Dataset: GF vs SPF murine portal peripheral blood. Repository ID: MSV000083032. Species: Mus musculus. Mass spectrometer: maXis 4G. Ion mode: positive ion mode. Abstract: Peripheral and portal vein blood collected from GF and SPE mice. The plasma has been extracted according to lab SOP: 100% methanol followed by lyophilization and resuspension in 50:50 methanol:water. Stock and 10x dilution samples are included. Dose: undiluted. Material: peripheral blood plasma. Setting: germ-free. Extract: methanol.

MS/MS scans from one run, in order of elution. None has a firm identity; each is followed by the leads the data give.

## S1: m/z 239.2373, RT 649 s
85.1019 100 C6H13+
95.0865 88 C7H11+
81.0711 49 C6H9+
83.0870 41 C6H11+
109.1036 38
97.1033 27
239.2338 17
96.0901 16
111.1164 11
123.1209 10
99.1188 10
99.0773 8
123.0846 7
86.1059 6
137.1346 5
85.0653 5 C5H9O+
115.9633 5
151.1456 5
Call: Ion C16H31O+, likely [M+H-H2O]+ of C16H32O2; structure open. A better scan would help confirm this. (p = 0.85).
Ranked candidates for C16H32O2 [M+H-H2O]+: Palmitic acid, CCCCCCCCCCCCCCCC(=O)O, p=42%; 2,3-dimethyltetradecanoic acid, CCCCCCCCCCCC(C)C(C)C(=O)O, p=3%; none of these, p=55%

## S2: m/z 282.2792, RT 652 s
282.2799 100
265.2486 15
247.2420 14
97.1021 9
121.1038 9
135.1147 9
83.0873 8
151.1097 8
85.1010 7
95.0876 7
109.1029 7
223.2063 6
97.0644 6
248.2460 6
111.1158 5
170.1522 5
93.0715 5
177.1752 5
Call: Composition C18H36NO+; not identified further.

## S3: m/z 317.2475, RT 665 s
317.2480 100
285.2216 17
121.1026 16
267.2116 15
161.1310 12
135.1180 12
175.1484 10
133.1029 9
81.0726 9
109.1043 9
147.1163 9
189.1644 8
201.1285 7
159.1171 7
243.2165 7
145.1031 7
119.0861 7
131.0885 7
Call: Tentatively the lipid FA 20:5 methyl ester (C21H32O2, [M+H]+).

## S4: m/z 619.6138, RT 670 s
310.3117 100 C20H40NO+
540.0018 11
311.3150 9
394.9758 7
179.1810 7 C13H23+
287.9494 7
351.9613 7
250.9078 6
245.9319 6
274.9327 6
228.9088 6
290.9230 6
617.3945 5
248.9162 5
393.9734 5
210.9662 5
475.9834 5
477.9908 4
Call: Ion formula probably C40H79N2O2+. (p = 0.55)

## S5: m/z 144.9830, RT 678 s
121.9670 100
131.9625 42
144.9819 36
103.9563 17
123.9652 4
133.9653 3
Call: Likely inorganic or metal-containing ion. (p = 0.80)

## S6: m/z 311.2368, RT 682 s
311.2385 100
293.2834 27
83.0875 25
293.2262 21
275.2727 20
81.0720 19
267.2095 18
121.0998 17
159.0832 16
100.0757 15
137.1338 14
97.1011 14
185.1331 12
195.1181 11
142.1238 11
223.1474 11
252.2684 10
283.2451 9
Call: Small ions: 137.1338 C10H17+, 97.1011 C7H13+. Formula: undetermined. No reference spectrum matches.

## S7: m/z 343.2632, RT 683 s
343.2632 100 C23H35O2+ precursor
311.2372 22
133.1021 16 C10H13+
145.1022 16 C11H13+
161.1334 14 C12H17+
121.1021 14 C9H13+
131.0860 14 C10H11+
119.0858 13 C9H11+
93.0709 11 C7H9+
117.0705 11 C9H9+
269.2266 11
159.1166 11
147.1175 10 C11H15+
173.1335 10 C13H17+
187.1491 10 C14H19+
107.0864 10 C8H11+
293.2258 9
135.1179 9 C10H15+
Call: Ion formula probably C23H35O2+. (p = 0.80)

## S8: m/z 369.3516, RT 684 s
369.3518 100 C27H45+ precursor
161.1334 39 C12H17+
147.1170 34 C11H15+
135.1168 15 C10H15+
109.1018 14 C8H13+
95.0854 13 C7H11+
149.1322 10
121.1036 10
133.1016 9 C10H13+
175.1476 9
243.2114 9 C18H27+
123.1162 7
93.0711 7 C7H9+
119.0857 6 C9H11+
162.1389 6
83.0869 6 C6H11+
189.1633 5
165.1653 5 C12H21+
Call: [M+H-H2O]+ of C27H46O; best candidate, uncertain: Cholesterol, CC(C)CCCC(C)C1CCC2C3CC=C4CC(O)CCC4(C)C3CCC12C. Class: Steroids and steroid derivatives. (p = 0.60).
Ranked candidates for C27H46O [M+H-H2O]+: Cholesterol, CC(C)CCCC(C)C1CCC2C3CC=C4CC(O)CCC4(C)C3CCC12C, p=60%; none of these, p=40%

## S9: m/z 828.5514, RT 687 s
184.0740 100 C5H15NO4P+
125.0006 10 C2H6O4P+
828.5519 7 C48H79NO8P+ precursor
86.0976 4 C5H12N+
185.0773 3
146.9824 2
645.4844 2
Call: Likely the lipid PC 40:9 (C48H78NO8P, [M+H]+). (p = 0.88)

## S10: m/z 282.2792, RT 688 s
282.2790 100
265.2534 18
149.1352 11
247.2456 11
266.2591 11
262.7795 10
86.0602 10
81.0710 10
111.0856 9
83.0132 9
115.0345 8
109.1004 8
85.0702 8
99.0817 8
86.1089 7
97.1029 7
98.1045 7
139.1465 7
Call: Precursor loses NH3 to 265.2534. Small ions: 99.0817 C6H11O+, 86.0602 C4H8NO+, 81.0710 C6H9+. Formula: undetermined. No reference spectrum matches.

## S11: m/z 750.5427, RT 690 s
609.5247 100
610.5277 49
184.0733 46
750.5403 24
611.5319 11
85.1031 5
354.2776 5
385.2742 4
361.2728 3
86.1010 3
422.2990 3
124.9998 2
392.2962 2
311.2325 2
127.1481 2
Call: Composition C43H77NO7P+; not identified further.

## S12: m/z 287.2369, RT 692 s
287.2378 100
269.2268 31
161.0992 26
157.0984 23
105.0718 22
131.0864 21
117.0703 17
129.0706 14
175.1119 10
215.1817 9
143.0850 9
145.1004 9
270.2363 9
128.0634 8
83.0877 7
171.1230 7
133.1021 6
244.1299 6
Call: Composition C20H31O+; not identified further. May be an in-source fragment.

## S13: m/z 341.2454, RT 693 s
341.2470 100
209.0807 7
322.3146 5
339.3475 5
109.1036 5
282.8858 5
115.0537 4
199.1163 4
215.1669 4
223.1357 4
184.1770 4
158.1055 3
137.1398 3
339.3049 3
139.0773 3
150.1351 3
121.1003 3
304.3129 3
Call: Composition C21H34NaO2+; not identified further. Another ion of the same compound would help confirm this.

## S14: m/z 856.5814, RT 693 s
184.0739 100
856.5828 81 C48H84NNaO8P+ precursor
146.9823 37 C2H5NaO4P+
673.5168 32
86.0984 16
674.5190 10
854.5658 10
797.5099 8 C45H75NaO8P+ loss of C3H9N
854.6340 7
651.5328 7
853.6024 7
125.0003 6
798.5089 6 C44H74NNaO8P+ loss of C4H10
853.6533 6
95.0867 4
652.5358 4
186.0864 3
293.9749 3
Call: Composition C48H84NNaO8P+; not identified further. A better scan would help confirm this. (p = 0.95)

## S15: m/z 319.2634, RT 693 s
319.2646 100 C21H35O2+ precursor
287.2385 41 C20H31O+ loss of CH4O
269.2263 14
133.1028 13 C10H13+
121.1025 13 C9H13+
191.1804 13 C14H23+
245.2280 13 C18H29+ loss of C3H6O2
147.1170 12 C11H15+
131.0873 10
163.1489 10 C12H19+
175.1476 9
135.1160 9
203.1777 8
235.1679 8
221.1519 7
189.1661 7
91.0548 7 C7H7+
137.1339 7 C10H17+
Call: Composition C21H35O2+; not identified further. A better scan would help confirm this. (p = 0.97)

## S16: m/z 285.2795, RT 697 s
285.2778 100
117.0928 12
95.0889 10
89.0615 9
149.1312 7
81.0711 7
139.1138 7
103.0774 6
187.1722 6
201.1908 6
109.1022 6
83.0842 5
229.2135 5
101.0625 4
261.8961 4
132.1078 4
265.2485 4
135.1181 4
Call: Small ions: 81.0711 C6H9+. Formula: undetermined. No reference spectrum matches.

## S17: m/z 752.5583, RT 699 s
184.0738 100 C5H15NO4P+
609.5238 17 C34H74O6P+
361.2751 15 C23H37O3+
610.5240 10 C40H68NO3+
125.0004 8 C2H6O4P+
752.5603 7 C43H79NO7P+ precursor
392.2945 6 C20H43NO4P+
611.5396 5
750.5423 4
85.1022 4
362.2765 3
393.2956 3
185.0772 3
86.0969 2
Call: Composition C43H79NO7P+; not identified further. A better scan would help confirm this. (p = 0.92)

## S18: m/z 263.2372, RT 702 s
263.2388 100 C18H31O+ precursor
245.2272 35 C18H29+ loss of H2O
109.1016 25 C8H13+
81.0716 17
95.0858 15 C7H11+
163.1509 11
123.1180 11 C9H15+
93.0700 10 C7H9+
121.1008 8
133.1039 8
147.1159 7
119.0875 7
149.1333 6 C11H17+
97.1066 6
161.1321 5
246.2330 5
217.1935 4
91.0541 4 C7H7+
Call: Composition C18H31O+; not identified further. A better scan would help confirm this. (p = 0.92)

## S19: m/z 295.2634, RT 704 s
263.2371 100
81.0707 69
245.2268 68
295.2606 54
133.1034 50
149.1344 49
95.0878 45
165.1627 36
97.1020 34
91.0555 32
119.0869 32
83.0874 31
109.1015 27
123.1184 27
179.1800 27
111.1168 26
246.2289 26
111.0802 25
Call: Small ions: 111.1168 C8H15+, 109.1015 C8H13+, 97.1020 C7H13+, 81.0707 C6H9+. Formula: undetermined. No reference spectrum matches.

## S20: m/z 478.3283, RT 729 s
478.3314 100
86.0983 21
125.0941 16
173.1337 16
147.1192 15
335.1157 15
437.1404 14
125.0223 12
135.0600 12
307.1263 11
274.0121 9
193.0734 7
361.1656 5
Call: Ion formula probably C24H49NO6P+. A better scan would help confirm this.

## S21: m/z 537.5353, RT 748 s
282.2799 100 C18H36NO+
537.5340 30 C34H69N2O2+ precursor
281.2963 21 C18H37N2+
283.2843 16
299.3046 14
300.3073 4
254.2480 2
Call: [M+H]+ of C34H68N2O2; a weak lead is N-[2-(hexadecanoylamino)ethyl]hexadecanamide, CCCCCCCCCCCCCCCC(=O)NCCNC(=O)CCCCCCCCCCCCCCC or something close to it. Class: Fatty Acyls. (p = 0.68).
Ranked candidates for C34H68N2O2 [M+H]+: N-[2-(hexadecanoylamino)ethyl]hexadecanamide, CCCCCCCCCCCCCCCC(=O)NCCNC(=O)CCCCCCCCCCCCCCC, p=68%; none of these, p=32%

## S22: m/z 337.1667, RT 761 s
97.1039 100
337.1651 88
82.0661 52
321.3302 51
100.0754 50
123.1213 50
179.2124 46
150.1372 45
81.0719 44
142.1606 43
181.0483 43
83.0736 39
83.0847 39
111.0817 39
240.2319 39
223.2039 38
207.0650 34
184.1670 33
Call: Small ions: 111.0817 C7H11O+, 82.0661 C5H8N+. Formula: undetermined. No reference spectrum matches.

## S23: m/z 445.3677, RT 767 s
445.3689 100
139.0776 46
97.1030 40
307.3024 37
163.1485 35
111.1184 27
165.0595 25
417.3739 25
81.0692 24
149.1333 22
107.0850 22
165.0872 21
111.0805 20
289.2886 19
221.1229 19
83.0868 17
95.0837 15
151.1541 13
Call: Precursor loses CO to 417.3739. Small ions: 163.1485 C12H19+, 149.1333 C11H17+. Formula: undetermined. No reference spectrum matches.

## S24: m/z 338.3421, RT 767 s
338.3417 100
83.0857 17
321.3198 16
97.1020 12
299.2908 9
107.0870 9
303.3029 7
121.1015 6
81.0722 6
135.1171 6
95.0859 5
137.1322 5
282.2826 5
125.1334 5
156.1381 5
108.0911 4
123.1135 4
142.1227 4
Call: Tentatively the lipid FA 22:1 amide (C22H43NO, [M+H]+).

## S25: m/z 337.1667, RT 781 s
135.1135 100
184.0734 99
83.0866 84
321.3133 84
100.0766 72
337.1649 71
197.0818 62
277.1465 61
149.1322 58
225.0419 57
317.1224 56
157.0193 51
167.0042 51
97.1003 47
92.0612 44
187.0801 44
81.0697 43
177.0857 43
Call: Precursor loses C2H4O2 to 277.1465. Small ions: 135.1135 C5H15N2O2+, 100.0766 C5H10NO+, 83.0866 C6H11+, 81.0697 C6H9+. Formula: undetermined. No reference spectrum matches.
